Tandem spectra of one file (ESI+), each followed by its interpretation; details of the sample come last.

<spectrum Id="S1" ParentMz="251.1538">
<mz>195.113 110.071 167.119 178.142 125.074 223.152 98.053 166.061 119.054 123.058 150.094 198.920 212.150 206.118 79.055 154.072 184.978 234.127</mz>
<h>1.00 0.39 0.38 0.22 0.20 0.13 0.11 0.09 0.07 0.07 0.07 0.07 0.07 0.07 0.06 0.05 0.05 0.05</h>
<ann>"C10H15N2O2+ (loss of C2H4N2)" "C5H8N3+ (loss of C7H11NO2)" "C9H15N2O+ (loss of C3H4N2O)" "" "" "" "" "C7H8N3O2+ (loss of C5H11N)" "" "" "" "" "" "" "C6H7+ (loss of C6H12N4O2)" "" "" ""</ann>
</spectrum>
Tentative composition C12H19N4O2+. This scan alone may not settle the call. RT 38 s.
Structure candidates for C12H18N4O2 [M+H]+, most likely first: Cyclo(histidyl-leucyl), CC(C)CC1NC(=O)C(Cc2cnc[nH]2)NC1=O: 0.23; not listed: 0.77

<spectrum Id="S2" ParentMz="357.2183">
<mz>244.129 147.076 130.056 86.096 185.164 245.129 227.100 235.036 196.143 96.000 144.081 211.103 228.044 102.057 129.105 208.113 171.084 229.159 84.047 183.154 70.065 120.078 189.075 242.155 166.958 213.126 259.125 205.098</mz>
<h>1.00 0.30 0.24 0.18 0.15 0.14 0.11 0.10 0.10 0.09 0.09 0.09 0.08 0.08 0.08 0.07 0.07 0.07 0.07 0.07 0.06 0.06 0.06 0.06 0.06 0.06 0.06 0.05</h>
<ann>"C10H18N3O4+ (loss of C6H11NO)" "C5H11N2O3+" "" "C5H12N+" "C10H21N2O+ (loss of C6H8N2O4)" "C14H17N2O2+ (loss of C2H12N2O3)" "C10H15N2O4+ (loss of C6H14N2O)" "" "C10H18N3O+ (loss of C6H11NO4)" "" "C10H10N+" "C5H15N4O5+ (loss of C11H14)" "" "" "" "C15H14N+ (loss of CH15N3O5)" "" "" "" "" "C4H8N+" "" "" "" "" "" "" ""</ann>
</spectrum>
Likely formula C16H28N4O5 ([M+H]+, ion C16H29N4O5+). This scan alone may not settle the call. RT 98 s.
Structure candidates for C16H28N4O5 [M+H]+, most likely first: Ile-Pro-Gln, CCC(C)C(N)C(=O)N1CCCC1C(=O)NC(CCC(N)=O)C(=O)O: 0.10; Leu-Pro-Gln, CC(C)CC(N)C(=O)N1CCCC1C(=O)NC(CCC(N)=O)C(=O)O: 0.07; not listed: 0.83

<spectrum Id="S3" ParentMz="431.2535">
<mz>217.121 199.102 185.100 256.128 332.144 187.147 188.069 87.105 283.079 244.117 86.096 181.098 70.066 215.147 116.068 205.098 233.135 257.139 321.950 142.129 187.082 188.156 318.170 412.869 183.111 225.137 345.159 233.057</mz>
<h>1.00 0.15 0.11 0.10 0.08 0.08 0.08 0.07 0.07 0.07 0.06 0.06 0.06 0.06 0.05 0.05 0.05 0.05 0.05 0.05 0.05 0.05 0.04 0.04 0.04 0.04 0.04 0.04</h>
<ann>"C14H17O2+" "C4H15N4O5+" "" "C11H18N3O4+ (loss of C8H17NO3)" "C13H22N3O7+ (loss of C6H13N)" "C14H19+" "" "" "" "C11H18NO5+ (loss of C8H17N3O2)" "C5H12N+" "C9H13N2O2+" "C4H8N+" "" "" "C11H13N2O2+" "" "C13H21O5+ (loss of C6H14N4O2)" "" "" "C6H11N4O3+" "" "C18H24NO4+ (loss of CH11N3O3)" "" "" "" "" ""</ann>
</spectrum>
Tentative composition C19H35N4O7+. This scan alone may not settle the call. RT 98 s.

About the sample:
Organism: Pseudomonas aeruginosa
Mass spectrometer: microTOF LC
Study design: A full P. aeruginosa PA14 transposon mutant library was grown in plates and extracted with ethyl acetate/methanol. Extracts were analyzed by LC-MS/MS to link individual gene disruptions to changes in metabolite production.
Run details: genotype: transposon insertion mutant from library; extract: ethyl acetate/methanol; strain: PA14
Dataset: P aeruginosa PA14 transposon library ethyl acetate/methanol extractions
